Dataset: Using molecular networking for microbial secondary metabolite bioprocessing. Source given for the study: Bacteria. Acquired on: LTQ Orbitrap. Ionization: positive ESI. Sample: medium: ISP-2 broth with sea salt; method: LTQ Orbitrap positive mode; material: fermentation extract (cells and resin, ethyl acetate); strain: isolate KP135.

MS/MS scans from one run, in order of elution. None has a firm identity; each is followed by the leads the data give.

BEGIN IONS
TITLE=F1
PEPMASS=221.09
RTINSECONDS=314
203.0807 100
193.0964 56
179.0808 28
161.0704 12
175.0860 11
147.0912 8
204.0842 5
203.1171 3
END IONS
Small ions: 161.0704 C9H9N2O+, 147.0912 C9H11N2+. No confident formula. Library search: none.

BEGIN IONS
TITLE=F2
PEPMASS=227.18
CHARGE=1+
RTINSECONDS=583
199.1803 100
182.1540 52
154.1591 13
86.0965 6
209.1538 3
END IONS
No confident formula. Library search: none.

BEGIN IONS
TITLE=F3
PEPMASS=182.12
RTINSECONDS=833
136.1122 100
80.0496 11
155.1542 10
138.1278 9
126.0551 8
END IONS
No confident formula. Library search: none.

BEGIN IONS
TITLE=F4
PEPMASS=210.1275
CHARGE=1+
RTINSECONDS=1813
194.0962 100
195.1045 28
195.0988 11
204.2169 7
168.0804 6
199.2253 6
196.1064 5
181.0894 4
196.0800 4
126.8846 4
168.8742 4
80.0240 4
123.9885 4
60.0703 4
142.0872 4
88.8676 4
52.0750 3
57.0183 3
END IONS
No confident formula. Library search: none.
